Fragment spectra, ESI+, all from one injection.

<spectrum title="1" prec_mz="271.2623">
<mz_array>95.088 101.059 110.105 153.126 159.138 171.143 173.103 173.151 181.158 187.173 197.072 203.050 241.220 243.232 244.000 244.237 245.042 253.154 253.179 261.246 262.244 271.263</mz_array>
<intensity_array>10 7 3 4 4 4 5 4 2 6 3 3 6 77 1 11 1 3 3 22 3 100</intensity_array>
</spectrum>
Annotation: A weak lead: FA 15:0 ethyl ester, C17H34O2, [M+H]+. A better scan would help confirm this. Retention 8.4 min.
Peaks:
  271.263 C17H35O2+ (precursor)
  243.232 C15H31O2+ (C2H4 lost)
  159.138 C9H19O2+
  101.059 C5H9O2+

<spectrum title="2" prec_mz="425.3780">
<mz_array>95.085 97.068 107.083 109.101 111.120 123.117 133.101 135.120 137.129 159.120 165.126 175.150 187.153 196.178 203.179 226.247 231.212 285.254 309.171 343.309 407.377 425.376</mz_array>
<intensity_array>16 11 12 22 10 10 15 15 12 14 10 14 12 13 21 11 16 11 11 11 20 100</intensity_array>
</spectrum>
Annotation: Tentative composition C30H49O+. Retention 8.5 min.

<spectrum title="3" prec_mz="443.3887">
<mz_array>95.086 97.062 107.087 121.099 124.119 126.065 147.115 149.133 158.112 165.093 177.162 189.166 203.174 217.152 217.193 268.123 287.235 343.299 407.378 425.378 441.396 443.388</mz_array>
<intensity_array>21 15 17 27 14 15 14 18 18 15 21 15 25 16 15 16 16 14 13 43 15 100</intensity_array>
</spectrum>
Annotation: Ion formula C30H51O2+; adduct and structure open. Much of the strong signal is not assigned to this ion. Retention 8.5 min.

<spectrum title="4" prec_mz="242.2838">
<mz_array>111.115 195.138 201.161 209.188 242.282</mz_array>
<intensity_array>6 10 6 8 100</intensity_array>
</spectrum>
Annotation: Ion formula C16H36N+; adduct and structure open. Retention 8.5 min.

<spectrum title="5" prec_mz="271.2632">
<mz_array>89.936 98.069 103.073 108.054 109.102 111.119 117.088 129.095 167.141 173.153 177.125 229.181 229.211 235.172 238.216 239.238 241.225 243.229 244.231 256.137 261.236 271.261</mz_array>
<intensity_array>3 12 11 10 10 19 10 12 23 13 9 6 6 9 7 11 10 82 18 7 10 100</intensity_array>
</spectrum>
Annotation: C17H35O2+; most likely C17H34O2 as [M+H]+. No structure assigned. Much of the strong signal is not assigned to this ion. Retention 8.5 min.

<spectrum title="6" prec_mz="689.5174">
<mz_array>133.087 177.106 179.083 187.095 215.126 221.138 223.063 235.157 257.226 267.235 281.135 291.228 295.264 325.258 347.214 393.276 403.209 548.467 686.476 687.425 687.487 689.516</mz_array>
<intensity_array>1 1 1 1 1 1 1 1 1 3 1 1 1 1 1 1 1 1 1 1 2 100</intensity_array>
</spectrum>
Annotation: Tentative composition C36H74NaO10+. This ion alone may not settle the call. Retention 8.5 min.

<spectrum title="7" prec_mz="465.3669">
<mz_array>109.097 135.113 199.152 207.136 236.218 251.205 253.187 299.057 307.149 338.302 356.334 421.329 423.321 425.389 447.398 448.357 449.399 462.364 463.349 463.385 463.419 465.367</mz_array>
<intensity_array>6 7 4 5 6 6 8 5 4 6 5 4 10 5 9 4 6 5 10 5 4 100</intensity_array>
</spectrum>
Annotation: Ion formula C30H50NaO2+; adduct and structure open. This ion alone may not settle the call. Retention 8.6 min.

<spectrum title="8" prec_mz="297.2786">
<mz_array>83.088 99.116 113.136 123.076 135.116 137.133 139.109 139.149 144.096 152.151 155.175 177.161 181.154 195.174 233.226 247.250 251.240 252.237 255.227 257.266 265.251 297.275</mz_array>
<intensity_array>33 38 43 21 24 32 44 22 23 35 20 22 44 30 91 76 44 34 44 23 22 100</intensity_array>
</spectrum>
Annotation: By mass alone: 139.149 C10H19+, 137.133 C10H17+, 99.116 C7H15+. Retention 8.6 min.

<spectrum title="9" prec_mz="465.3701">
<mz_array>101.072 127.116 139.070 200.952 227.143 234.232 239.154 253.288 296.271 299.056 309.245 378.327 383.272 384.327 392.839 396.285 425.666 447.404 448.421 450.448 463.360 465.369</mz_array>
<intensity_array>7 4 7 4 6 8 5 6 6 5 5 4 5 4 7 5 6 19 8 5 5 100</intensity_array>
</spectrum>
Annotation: Ion formula C30H50NaO2+; adduct and structure open. This ion alone may not settle the call. Retention 8.6 min.

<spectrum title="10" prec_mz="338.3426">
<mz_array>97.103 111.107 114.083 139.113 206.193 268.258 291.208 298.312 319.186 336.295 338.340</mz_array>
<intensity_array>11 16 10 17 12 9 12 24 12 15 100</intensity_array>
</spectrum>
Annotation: Tentative composition C22H44NO+. A better scan would help confirm this. Retention 8.6 min.

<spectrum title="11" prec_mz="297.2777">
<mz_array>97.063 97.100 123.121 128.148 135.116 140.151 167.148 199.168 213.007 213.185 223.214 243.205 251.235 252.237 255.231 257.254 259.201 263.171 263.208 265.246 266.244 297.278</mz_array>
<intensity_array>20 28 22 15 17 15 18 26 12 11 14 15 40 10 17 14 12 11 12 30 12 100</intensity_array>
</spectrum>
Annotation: Tentative composition C19H37O2+. Retention 8.6 min.

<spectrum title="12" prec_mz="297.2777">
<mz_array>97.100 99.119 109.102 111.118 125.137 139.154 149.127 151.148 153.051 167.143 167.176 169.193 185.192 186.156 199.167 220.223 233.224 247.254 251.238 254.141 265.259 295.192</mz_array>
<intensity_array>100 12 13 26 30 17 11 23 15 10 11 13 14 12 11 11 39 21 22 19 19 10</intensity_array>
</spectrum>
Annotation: Likely the lipid FA 17:1 ethyl ester (C19H36O2, [M+H]+). Much of the strong signal is not assigned to this ion. Retention 8.7 min.

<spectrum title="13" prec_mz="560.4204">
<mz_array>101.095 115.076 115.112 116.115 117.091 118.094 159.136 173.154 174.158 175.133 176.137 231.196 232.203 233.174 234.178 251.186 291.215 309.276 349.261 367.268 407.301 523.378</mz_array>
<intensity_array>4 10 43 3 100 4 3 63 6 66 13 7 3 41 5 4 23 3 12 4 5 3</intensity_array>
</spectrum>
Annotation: By mass alone: 173.154 C10H21O2+, 115.076 C6H11O2+. Retention 8.7 min.

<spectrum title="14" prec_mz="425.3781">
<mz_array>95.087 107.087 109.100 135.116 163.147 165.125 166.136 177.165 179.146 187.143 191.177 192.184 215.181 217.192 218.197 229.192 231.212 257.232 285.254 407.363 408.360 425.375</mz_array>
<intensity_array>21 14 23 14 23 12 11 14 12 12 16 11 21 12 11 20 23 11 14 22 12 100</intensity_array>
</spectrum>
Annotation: Tentative composition C30H49O+. A better scan would help confirm this. Retention 8.7 min.

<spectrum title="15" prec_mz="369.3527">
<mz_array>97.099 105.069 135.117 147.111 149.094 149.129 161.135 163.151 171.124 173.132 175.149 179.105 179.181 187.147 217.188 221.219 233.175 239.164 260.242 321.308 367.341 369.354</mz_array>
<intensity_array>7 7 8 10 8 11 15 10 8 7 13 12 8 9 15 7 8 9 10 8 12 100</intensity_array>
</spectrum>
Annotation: Tentative composition C27H45+. A better scan would help confirm this. Retention 8.7 min.

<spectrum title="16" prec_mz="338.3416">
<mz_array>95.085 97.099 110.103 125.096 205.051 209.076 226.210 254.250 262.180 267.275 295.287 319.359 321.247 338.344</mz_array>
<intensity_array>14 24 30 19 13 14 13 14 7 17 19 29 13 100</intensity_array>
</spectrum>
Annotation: Ion formula C22H44NO+; adduct and structure open. A better scan would help confirm this. Retention 8.7 min.

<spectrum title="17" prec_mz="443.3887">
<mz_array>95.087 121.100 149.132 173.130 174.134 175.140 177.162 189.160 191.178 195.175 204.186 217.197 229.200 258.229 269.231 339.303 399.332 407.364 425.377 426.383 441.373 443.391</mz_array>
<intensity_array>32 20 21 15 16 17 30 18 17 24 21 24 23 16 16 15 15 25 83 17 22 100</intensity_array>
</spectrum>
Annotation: Ion formula C30H51O2+; adduct and structure open. Retention 8.8 min.

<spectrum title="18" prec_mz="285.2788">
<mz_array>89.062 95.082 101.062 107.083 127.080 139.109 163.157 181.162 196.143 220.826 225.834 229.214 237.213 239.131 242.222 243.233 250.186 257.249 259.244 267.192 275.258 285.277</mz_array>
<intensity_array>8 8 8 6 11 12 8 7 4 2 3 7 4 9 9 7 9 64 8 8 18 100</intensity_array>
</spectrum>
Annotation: ethyl hexadecanoate, CCCCCCCCCCCCCCCC(=O)OCC or a close isomer (C18H36O2, [M+H]+). Retention 8.8 min.

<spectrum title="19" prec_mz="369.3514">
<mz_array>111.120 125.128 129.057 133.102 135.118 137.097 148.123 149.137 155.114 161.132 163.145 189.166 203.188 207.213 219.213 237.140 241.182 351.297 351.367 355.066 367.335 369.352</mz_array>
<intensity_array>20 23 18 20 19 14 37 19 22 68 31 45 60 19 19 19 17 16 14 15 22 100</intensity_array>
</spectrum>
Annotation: Tentative composition C27H45+. A better scan would help confirm this. Much of the strong signal is not assigned to this ion. Retention 8.8 min.

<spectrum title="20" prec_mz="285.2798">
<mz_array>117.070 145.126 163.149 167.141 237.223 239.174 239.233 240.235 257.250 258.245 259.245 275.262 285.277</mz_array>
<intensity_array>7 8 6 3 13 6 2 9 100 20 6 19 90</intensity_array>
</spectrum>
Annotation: Ion formula C18H37O2+; adduct and structure open. A better scan would help confirm this. Retention 8.8 min.

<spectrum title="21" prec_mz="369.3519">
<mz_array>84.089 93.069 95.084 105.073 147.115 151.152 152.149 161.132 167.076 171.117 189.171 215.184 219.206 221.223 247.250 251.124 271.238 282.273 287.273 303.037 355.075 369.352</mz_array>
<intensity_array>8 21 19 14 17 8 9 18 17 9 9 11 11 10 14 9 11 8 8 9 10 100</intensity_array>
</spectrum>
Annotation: Tentative composition C27H45+. A better scan would help confirm this. Retention 8.8 min.

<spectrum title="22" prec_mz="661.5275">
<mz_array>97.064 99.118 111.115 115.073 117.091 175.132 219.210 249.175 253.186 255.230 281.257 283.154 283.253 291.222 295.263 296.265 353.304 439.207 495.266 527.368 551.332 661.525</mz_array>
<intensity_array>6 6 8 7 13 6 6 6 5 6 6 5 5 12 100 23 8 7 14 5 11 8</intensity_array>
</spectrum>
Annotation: Tentative composition C36H74N2O6P+. This spectrum alone may not be enough to confirm it. Retention 8.8 min.
Peaks:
  661.525 C36H74N2O6P+ (precursor)
  353.304 C22H41O3+
  295.263 C19H35O2+
  281.257 C17H33N2O+
  255.230 C16H31O2+
  219.210 C16H27+
  175.132 C9H19O3+
  117.091 C6H13O2+
  99.118 C7H15+
  97.064 C6H9O+

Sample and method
Organism: Homo sapiens
Acquired on: maXis
Study design: Skin swabs from the faces of 6 volunteers were profiled by MS/MS before and during daily use of a facial cleanser. Samples came from several face locations at a washout baseline and at several times after first use and after 2 weeks of use. The design tests how the cleanser changes the skin chemistry over time.
Preparation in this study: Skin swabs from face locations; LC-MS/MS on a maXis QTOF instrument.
Sample metadata: time: day 14, 0 hours after use; material: facial skin swab; treatment: Colgate facial cleanser
Project: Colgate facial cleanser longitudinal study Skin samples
Tags: Facial cleanser, skin, temporal
